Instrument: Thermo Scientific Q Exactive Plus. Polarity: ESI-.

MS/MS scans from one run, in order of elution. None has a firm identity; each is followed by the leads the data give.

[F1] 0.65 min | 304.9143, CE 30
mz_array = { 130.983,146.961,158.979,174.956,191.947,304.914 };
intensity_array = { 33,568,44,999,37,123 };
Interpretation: Likely inorganic or metal-containing ion.

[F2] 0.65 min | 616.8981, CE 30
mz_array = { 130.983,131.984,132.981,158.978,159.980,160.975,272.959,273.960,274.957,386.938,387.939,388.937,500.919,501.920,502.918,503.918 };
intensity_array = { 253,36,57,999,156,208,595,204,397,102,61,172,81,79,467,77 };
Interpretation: Likely inorganic or metal-containing ion.

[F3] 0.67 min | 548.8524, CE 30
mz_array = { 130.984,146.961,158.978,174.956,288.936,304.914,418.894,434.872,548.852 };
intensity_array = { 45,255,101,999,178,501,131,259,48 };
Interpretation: Likely inorganic or metal-containing ion.

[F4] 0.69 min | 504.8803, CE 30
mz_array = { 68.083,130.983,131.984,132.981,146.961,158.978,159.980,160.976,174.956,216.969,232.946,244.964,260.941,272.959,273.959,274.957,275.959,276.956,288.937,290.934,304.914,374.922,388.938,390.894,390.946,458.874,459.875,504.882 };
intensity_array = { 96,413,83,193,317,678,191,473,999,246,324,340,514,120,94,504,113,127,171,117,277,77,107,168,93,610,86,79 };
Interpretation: Likely inorganic or metal-containing ion.

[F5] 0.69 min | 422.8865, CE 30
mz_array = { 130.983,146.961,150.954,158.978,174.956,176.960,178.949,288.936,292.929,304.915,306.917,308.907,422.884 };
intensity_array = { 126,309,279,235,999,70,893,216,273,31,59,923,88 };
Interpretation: Likely inorganic or metal-containing ion.

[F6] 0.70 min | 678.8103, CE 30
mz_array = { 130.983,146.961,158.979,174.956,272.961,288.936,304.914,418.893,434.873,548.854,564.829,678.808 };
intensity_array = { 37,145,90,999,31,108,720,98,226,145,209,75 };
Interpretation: Likely inorganic or metal-containing ion.

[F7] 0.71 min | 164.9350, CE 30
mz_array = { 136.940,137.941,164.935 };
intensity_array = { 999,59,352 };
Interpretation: Likely inorganic or metal-containing ion.

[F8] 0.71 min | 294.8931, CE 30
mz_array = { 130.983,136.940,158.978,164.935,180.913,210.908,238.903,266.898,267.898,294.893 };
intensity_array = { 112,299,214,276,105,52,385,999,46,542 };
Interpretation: Likely inorganic or metal-containing ion.

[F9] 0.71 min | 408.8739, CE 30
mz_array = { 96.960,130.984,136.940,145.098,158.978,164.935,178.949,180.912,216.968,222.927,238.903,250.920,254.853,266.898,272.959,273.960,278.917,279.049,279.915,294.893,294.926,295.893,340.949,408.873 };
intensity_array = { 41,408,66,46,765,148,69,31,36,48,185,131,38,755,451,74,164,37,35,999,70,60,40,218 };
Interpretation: Likely inorganic or metal-containing ion.

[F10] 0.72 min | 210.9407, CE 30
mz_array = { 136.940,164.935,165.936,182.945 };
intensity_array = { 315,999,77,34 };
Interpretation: Likely inorganic or metal-containing ion.

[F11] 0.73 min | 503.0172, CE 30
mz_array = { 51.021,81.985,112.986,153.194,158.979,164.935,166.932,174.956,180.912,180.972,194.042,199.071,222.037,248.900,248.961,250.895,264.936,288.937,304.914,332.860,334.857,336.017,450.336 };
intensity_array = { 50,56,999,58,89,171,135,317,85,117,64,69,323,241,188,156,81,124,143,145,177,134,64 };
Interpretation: Likely inorganic or metal-containing ion. The spectrum may be mixed.

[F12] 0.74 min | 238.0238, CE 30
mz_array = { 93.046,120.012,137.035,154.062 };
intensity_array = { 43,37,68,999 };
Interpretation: Ranked ion formulas (unconfirmed): C6H9ClN3O5- (77% of fragment height).

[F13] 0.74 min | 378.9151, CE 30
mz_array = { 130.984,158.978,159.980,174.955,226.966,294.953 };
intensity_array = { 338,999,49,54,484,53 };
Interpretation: Likely inorganic or metal-containing ion.

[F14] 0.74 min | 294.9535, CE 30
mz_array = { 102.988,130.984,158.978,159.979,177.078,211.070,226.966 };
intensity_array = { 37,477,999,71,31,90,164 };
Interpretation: Likely inorganic or metal-containing ion.

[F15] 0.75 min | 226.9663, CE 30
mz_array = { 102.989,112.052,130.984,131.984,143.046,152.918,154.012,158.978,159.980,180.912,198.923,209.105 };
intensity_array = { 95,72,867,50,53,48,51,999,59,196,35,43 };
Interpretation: Not annotated.

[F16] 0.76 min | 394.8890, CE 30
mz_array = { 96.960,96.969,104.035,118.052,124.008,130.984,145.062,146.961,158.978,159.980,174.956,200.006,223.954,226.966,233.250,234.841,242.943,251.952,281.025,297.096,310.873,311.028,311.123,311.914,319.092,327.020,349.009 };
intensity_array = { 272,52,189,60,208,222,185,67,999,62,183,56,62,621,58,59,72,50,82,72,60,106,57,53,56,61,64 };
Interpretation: Likely inorganic or metal-containing ion. A better scan would help confirm this.

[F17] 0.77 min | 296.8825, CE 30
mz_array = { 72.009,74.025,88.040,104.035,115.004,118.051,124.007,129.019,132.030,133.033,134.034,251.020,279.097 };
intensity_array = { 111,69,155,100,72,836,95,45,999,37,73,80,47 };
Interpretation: Unassigned. The spectrum may be mixed.

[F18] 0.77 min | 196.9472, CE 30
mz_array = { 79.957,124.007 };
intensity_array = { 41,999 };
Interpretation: Reads as salt cluster ion (C3H3O6NaK-). A better scan would help confirm this.

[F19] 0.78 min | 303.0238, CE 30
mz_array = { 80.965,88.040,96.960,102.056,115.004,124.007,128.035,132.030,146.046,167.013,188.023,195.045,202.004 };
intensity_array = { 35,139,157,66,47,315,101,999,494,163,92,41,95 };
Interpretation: No confident match or formula.
